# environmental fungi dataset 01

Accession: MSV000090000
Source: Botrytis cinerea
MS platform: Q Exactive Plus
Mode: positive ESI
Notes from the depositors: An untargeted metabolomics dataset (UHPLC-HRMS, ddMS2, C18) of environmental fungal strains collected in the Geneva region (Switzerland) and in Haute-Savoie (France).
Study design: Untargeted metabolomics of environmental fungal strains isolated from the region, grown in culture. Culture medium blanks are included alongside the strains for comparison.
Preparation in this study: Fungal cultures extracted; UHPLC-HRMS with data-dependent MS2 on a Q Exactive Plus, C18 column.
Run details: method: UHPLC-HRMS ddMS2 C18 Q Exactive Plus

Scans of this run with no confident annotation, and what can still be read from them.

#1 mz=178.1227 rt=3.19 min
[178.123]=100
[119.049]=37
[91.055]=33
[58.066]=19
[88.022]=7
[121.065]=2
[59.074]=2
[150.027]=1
Fragments with one fitting formula: 121.065 C8H9O+, 91.055 C7H7+. Commonly read as 91.055 (benzyl or tropylium), though other structures fit.

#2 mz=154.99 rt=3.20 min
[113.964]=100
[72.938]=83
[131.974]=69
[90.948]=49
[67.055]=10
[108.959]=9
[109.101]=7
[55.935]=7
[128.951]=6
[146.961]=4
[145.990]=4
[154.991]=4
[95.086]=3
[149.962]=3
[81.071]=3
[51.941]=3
Reads as inorganic or metal-containing ion.

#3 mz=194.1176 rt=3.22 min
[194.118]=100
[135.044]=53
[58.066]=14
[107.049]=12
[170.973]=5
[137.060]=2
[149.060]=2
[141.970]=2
Fragments with one fitting formula: 107.049 C7H7O+.

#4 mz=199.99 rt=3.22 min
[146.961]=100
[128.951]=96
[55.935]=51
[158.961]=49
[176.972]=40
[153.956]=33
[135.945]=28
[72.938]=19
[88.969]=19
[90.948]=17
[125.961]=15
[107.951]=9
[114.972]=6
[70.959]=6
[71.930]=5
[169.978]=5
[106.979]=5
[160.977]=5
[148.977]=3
Reads as inorganic or metal-containing ion.

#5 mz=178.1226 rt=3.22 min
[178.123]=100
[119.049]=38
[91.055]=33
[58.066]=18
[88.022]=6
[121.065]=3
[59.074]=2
Fragments with one fitting formula: 121.065 C8H9O+, 91.055 C7H7+. Commonly read as 91.055 (benzyl or tropylium), though other structures fit.

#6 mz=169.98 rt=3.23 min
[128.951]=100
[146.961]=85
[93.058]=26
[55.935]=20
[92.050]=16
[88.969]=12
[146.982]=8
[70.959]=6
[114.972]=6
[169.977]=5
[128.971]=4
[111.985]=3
Reads as inorganic or metal-containing ion.

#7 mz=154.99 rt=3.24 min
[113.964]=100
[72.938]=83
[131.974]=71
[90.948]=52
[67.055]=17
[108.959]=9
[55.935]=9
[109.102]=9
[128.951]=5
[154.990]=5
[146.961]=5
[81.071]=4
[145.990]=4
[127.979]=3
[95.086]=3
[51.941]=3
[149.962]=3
Reads as inorganic or metal-containing ion.

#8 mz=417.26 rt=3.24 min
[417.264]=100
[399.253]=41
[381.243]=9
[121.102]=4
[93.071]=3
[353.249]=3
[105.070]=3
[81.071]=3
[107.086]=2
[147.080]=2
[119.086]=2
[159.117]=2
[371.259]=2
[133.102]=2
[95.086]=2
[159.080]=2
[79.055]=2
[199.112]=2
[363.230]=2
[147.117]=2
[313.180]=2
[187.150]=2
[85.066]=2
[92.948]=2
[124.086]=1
Fragments with one fitting formula: 159.117 C12H15+, 147.080 C10H11O+, 121.102 C9H13+, 119.086 C9H11+, 107.086 C8H11+, 105.070 C8H9+, 93.071 C7H9+.
